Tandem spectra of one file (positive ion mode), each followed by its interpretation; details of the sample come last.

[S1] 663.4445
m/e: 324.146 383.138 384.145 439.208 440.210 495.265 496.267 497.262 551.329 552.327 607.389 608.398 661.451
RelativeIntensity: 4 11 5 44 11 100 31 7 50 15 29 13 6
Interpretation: [M+H]+ of C42H63O4P, probably Tris(2,4-di-tert-butylphenyl)phosphate, CC(C)(C)c1ccc(OP(=O)(Oc2ccc(C(C)(C)C)cc2C(C)(C)C)Oc2ccc(C(C)(C)C)cc2C(C)(C)C)c(C(C)(C)C)c1. Retention 15.7 min.
Peaks:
- 383.138: C22H24O4P+
- 439.208: C26H32O4P+
- 495.265: C30H40O4P+
- 551.329: C34H48O4P+
- 607.389: C38H56O4P+
Structure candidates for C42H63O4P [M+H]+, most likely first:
- Tris(2,4-di-tert-butylphenyl)phosphate, CC(C)(C)c1ccc(OP(=O)(Oc2ccc(C(C)(C)C)cc2C(C)(C)C)Oc2ccc(C(C)(C)C)cc2C(C)(C)C)c(C(C)(C)C)c1 (0.84)
- other (0.16)

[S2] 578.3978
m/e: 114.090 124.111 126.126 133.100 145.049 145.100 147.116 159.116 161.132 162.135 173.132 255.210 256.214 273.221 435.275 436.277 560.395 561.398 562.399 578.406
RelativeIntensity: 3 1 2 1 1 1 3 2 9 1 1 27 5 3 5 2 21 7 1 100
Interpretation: Tentatively CC1CCC2(NC1)OC1CC3C4CCC5CC(OC6OC(CO)C(O)C(O)C6O)CCC5(C)C4CCC3(C)C1C2C or a related isomer (C33H55NO7, [M+H]+). Retention 2.4 min.
Peaks:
- 114.090: C6H12NO+
- 124.111: C8H14N+
- 126.126: C8H16N+
- 145.100: C11H13+
- 147.116: C11H15+
- 159.116: C12H15+
- 161.132: C12H17+
- 173.132: C13H17+
- 255.210: C19H27+
- 273.221: C19H29O+
- 435.275: C25H39O6+
- 560.395: C33H54NO6+
- 578.406: C33H56NO7+ precursor
Structure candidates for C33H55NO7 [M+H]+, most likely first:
- CC1CCC2(NC1)OC1CC3C4CCC5CC(OC6OC(CO)C(O)C(O)C6O)CCC5(C)C4CCC3(C)C1C2C (0.42)
- other (0.58)

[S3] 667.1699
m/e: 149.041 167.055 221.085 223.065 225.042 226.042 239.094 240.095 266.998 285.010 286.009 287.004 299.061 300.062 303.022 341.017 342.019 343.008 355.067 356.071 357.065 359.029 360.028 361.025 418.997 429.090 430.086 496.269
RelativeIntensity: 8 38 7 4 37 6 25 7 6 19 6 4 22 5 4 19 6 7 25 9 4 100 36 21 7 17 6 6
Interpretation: Reads as siloxane background ion. Retention 12.6 min.

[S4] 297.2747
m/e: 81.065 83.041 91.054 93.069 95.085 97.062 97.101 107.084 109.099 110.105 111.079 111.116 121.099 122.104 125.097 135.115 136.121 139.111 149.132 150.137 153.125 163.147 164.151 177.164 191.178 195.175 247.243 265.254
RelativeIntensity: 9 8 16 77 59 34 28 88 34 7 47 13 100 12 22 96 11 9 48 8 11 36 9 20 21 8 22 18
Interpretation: C19H37O2+; most likely C19H36O2 as [M+H]+. No structure assigned. Retention 9.3 min.
Peaks:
- 91.054: C7H7+
- 93.069: C7H9+
- 95.085: C7H11+
- 97.101: C7H13+
- 107.084: C8H11+
- 109.099: C8H13+
- 111.079: C7H11O+
- 111.116: C8H15+
- 121.099: C9H13+
- 125.097: C8H13O+
- 135.115: C10H15+
- 139.111: C9H15O+
- 149.132: C11H17+
- 163.147: C12H19+
- 195.175: C13H23O+
- 247.243: C18H31+
- 265.254: C18H33O+

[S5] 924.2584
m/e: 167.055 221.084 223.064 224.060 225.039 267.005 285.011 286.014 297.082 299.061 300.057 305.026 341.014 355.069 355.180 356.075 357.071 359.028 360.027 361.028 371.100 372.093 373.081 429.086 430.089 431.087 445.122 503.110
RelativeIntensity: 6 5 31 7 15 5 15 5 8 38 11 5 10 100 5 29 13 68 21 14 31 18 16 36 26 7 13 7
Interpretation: Reads as siloxane background ion. Retention 15.1 min.

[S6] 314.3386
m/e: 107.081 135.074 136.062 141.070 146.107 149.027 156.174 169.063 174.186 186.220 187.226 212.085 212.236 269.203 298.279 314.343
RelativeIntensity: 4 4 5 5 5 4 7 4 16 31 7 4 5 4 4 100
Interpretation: Tentatively decyl-(8-hydroxyoctyl)-dimethylazanium, CCCCCCCCCC[N+](C)(C)CCCCCCCCO or a related isomer (C20H44NO, [M]+). A better scan would help confirm this. Retention 4.1 min.
Peaks:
- 156.174: C10H22N+
- 174.186: C10H24NO+
- 186.220: C12H28N+
- 212.236: C14H30N+
- 314.343: C20H44NO+ precursor
Structure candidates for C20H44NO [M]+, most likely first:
- decyl-(8-hydroxyoctyl)-dimethylazanium, CCCCCCCCCC[N+](C)(C)CCCCCCCCO (0.54)
- other (0.46)

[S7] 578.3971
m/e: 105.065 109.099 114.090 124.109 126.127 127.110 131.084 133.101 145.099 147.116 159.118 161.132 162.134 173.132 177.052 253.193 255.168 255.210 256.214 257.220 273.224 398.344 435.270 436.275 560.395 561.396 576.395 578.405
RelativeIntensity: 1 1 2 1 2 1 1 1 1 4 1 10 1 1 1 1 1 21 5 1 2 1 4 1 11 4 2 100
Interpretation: Tentatively CC1CCC2(NC1)OC1CC3C4CCC5CC(OC6OC(CO)C(O)C(O)C6O)CCC5(C)C4CCC3(C)C1C2C or a related isomer (C33H55NO7, [M+H]+). Retention 2.0 min.
Peaks:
- 114.090: C6H12NO+
- 126.127: C8H16N+
- 147.116: C11H15+
- 159.118: C12H15+
- 161.132: C12H17+
- 173.132: C13H17+
- 255.210: C19H27+
- 273.224: C19H29O+
- 435.270: C25H39O6+
- 560.395: C33H54NO6+
- 578.405: C33H56NO7+ precursor
Structure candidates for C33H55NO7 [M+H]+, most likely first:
- CC1CCC2(NC1)OC1CC3C4CCC5CC(OC6OC(CO)C(O)C(O)C6O)CCC5(C)C4CCC3(C)C1C2C (0.41)
- other (0.59)

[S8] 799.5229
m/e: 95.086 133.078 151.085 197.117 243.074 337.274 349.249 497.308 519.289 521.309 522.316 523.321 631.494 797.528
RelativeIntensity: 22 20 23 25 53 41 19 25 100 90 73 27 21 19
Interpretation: A weak lead: PA 42:6, C45H77O8P, [M+Na]+. This ion alone may not settle the call. Retention 13.4 min.
Peaks:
- 95.086: C7H11+
- 197.117: C11H17O3+
- 243.074: C9H17NaO4P+

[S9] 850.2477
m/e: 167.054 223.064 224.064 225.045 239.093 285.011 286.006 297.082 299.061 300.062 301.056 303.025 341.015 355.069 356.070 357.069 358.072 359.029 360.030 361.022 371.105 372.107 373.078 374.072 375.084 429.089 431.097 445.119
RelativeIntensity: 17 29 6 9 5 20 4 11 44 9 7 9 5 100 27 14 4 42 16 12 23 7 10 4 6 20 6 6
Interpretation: Reads as siloxane background ion. Retention 14.3 min.

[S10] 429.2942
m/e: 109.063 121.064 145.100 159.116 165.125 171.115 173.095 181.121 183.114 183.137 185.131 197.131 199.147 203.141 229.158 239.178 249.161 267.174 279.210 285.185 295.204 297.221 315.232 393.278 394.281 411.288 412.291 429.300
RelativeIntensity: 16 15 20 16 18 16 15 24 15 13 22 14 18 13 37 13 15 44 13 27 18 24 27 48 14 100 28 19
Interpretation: C27H41O4+; most likely C27H40O4 as [M+H]+. No structure assigned. Retention 6.1 min.
Peaks:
- 109.063: C7H9O+
- 121.064: C8H9O+
- 145.100: C11H13+
- 159.116: C12H15+
- 171.115: C13H15+
- 173.095: C12H13O+
- 181.121: C11H17O2+
- 183.137: C11H19O2+
- 185.131: C14H17+
- 197.131: C15H17+
- 199.147: C15H19+
- 203.141: C14H19O+
- 229.158: C16H21O+
- 239.178: C18H23+
- 267.174: C19H23O+
- 279.210: C21H27+
- 285.185: C19H25O2+
- 295.204: C21H27O+
- 297.221: C21H29O+
- 315.232: C21H31O2+
- 393.278: C27H37O2+
- 411.288: C27H39O3+
- 429.300: C27H41O4+ precursor

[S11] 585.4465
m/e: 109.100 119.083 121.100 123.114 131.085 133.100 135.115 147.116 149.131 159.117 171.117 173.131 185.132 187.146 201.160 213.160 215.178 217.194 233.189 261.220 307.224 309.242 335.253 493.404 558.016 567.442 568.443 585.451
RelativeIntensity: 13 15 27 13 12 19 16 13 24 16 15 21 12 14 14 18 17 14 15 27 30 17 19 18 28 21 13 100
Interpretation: Ion formula probably C37H61O5+. Retention 11.9 min.
Peaks:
- 109.100: C8H13+
- 121.100: C9H13+
- 131.085: C10H11+
- 133.100: C10H13+
- 135.115: C10H15+
- 147.116: C11H15+
- 149.131: C11H17+
- 159.117: C12H15+
- 171.117: C13H15+
- 173.131: C13H17+
- 185.132: C14H17+
- 187.146: C14H19+
- 215.178: C16H23+
- 217.194: C16H25+
- 233.189: C16H25O+
- 261.220: C18H29O+
- 307.224: C19H31O3+
- 309.242: C19H33O3+
- 493.404: C34H53O2+
- 567.442: C37H59O4+
- 585.451: C37H61O5+ precursor

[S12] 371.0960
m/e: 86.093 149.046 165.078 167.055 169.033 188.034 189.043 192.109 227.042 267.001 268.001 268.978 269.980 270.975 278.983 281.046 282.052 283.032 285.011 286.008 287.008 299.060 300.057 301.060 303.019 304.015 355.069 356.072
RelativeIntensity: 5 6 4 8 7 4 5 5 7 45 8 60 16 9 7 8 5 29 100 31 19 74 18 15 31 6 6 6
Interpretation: Reads as siloxane background ion. Retention 10.0 min.

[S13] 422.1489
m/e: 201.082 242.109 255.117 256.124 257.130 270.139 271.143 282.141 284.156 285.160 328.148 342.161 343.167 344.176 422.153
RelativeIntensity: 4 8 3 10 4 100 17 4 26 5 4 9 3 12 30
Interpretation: Tentatively CC(C)c1nc(N(C)S(C)(=O)=O)nc(-c2ccc(F)cc2)c1C=CC1OCCO1 or a related isomer (C20H24FN3O4S, [M+H]+). Retention 4.7 min.
Peaks:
- 201.082: C12H10FN2+
- 242.109: C14H13FN3+
- 256.124: C15H15FN3+
- 270.139: C16H17FN3+
- 344.176: C19H23FN3O2+
- 422.153: C20H25FN3O4S+ precursor

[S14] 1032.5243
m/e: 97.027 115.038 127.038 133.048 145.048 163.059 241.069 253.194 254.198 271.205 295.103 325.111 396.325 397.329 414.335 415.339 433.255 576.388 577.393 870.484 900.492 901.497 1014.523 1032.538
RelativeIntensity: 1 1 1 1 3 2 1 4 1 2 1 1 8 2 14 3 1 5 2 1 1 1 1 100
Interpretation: Tentatively CC1CC(O)C2C(C)C3C(CC4C5CC=C6CC(OC7OC(CO)C(OC8OC(CO)C(O)C(OC9OCC(O)C(O)C9O)C8OC8OC(CO)C(O)C(O)C8O)C(O)C7O)CCC6(C)C5CCC43C)N2C1 or a related isomer (C50H81NO21, [M+H]+). Retention 2.3 min.
Peaks:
- 115.038: C5H7O3+
- 127.038: C6H7O3+
- 133.048: C5H9O4+
- 145.048: C6H9O4+
- 163.059: C6H11O5+
- 241.069: C11H13O6+
- 253.194: C19H25+
- 271.205: C19H27O+
- 295.103: C11H19O9+
- 325.111: C12H21O10+
- 396.325: C27H42NO+
- 414.335: C27H44NO2+
- 576.388: C33H54NO7+
- 870.484: C44H72NO16+
- 900.492: C45H74NO17+
- 1014.523: C50H80NO20+
- 1032.538: C50H82NO21+ precursor
Structure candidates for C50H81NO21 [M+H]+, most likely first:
- Dehydrotomatine, CC1CCC2(NC1)OC1CC3C4CC=C5CC(OC6OC(CO)C(OC7OC(CO)C(O)C(OC8OCC(O)C(O)C8O)C7OC7OC(CO)C(O)C(O)C7O)C(O)C6O)CCC5(C)C4CCC3(C)C1C2C (0.29)
- CC1CCC2(C)C(=NC1)OC1CC3C4CCC5CC(OC6OC(CO)C(OC7OC(CO)C(O)C(OC8OCC(O)C(O)C8O)C7OC7OC(CO)C(O)C(O)C7O)C(O)C6O)CCC5(C)C4CCC3(C)C12 (0.09)
- CC1CC(O)C2C(C)C3C(CC4C5CC=C6CC(OC7OC(CO)C(OC8OC(CO)C(O)C(OC9OCC(O)C(O)C9O)C8OC8OC(CO)C(O)C(O)C8O)C(O)C7O)CCC6(C)C5CCC43C)N2C1 (0.06)
- other (0.56)

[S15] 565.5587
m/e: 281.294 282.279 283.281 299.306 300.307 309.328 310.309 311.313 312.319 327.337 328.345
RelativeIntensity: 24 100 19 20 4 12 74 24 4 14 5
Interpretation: Likely N-[2-(hexadecanoylamino)ethyl]octadecanamide, CCCCCCCCCCCCCCCCCC(=O)NCCNC(=O)CCCCCCCCCCCCCCC or a close isomer (C36H72N2O2, [M+H]+). Retention 14.1 min.
Peaks:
- 281.294: C18H37N2+
- 282.279: C18H36NO+
- 299.306: C18H39N2O+
- 309.328: C20H41N2+
- 310.309: C20H40NO+
- 327.337: C20H43N2O+
Structure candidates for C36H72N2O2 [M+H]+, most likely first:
- N-[2-(hexadecanoylamino)ethyl]octadecanamide, CCCCCCCCCCCCCCCCCC(=O)NCCNC(=O)CCCCCCCCCCCCCCC (0.73)
- other (0.27)

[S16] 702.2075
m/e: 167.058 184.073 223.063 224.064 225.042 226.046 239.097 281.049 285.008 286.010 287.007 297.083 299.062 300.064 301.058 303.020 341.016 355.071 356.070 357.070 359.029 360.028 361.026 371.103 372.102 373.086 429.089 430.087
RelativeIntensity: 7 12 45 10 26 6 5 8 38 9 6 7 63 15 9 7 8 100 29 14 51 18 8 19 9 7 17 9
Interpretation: Reads as siloxane background ion. Retention 12.6 min.

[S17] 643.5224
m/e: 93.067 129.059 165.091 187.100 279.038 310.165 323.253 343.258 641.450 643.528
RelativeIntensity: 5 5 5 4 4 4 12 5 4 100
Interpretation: Ion formula probably C39H72NaO5+. Retention 14.2 min.
Peaks:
- 165.091: C10H13O2+
- 323.253: C18H36NaO3+
- 343.258: C21H36NaO2+
- 643.528: C39H72NaO5+ precursor

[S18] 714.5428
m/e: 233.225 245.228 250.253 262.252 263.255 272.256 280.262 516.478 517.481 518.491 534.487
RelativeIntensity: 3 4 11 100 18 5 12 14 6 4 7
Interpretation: C40H76NO9+; most likely C40H75NO9 as [M+H]+. No structure assigned. Class: Sphingolipids. Retention 12.3 min.
Peaks:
- 245.228: C18H29+
- 250.253: C17H32N+
- 262.252: C18H32N+
- 272.256: C16H34NO2+
- 280.262: C18H34NO+
- 516.478: C34H62NO2+
- 518.491: C34H64NO2+
- 534.487: C34H64NO3+

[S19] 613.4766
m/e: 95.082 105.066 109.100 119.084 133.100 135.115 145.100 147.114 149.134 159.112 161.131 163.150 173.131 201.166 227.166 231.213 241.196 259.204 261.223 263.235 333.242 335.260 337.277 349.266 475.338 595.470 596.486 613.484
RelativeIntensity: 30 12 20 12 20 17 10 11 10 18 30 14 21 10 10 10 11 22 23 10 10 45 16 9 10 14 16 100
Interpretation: C39H65O5+; most likely C39H64O5 as [M+H]+. No structure assigned. Retention 11.5 min.
Peaks:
- 109.100: C8H13+
- 119.084: C9H11+
- 133.100: C10H13+
- 135.115: C10H15+
- 145.100: C11H13+
- 149.134: C11H17+
- 161.131: C12H17+
- 163.150: C12H19+
- 173.131: C13H17+
- 201.166: C15H21+
- 227.166: C13H23O3+
- 241.196: C18H25+
- 259.204: C18H27O+
- 261.223: C18H29O+
- 263.235: C18H31O+
- 333.242: C21H33O3+
- 335.260: C21H35O3+
- 337.277: C21H37O3+
- 475.338: C29H47O5+
- 595.470: C39H63O4+
- 613.484: C39H65O5+ precursor

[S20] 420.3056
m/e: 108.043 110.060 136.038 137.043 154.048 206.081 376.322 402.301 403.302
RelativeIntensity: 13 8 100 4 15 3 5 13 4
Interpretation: Tentatively 2-hydroxy-5-(octadecanoylamino)benzoic acid, CCCCCCCCCCCCCCCCCC(=O)Nc1ccc(O)c(C(=O)O)c1 or a related isomer (C25H41NO4, [M+H]+). Class: Benzene and substituted derivatives. Retention 10.9 min.
Peaks:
- 108.043: C6H6NO+
- 110.060: C6H8NO+
- 136.038: C7H6NO2+
- 376.322: C24H42NO2+
- 402.301: C25H40NO3+
Structure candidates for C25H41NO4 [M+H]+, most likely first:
- 2-hydroxy-5-(octadecanoylamino)benzoic acid, CCCCCCCCCCCCCCCCCC(=O)Nc1ccc(O)c(C(=O)O)c1 (0.59)
- other (0.41)

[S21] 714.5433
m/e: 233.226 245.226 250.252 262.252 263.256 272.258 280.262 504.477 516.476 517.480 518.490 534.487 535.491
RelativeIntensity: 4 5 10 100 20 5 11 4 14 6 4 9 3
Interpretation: C40H76NO9+; most likely C40H75NO9 as [M+H]+. No structure assigned. Retention 12.3 min.
Peaks:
- 233.226: C17H29+
- 245.226: C18H29+
- 250.252: C17H32N+
- 262.252: C18H32N+
- 272.258: C16H34NO2+
- 280.262: C18H34NO+
- 516.476: C34H62NO2+
- 518.490: C34H64NO2+
- 534.487: C34H64NO3+

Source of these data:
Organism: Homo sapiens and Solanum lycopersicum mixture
Mass spectrometer: maXis
Sample: serum percent: 0; extract: 70/30 methanol/water, SPE Oasis HLB; material: mixture of human serum (NIST SRM 1950), human fecal extracts and tomato seedling extract
Project: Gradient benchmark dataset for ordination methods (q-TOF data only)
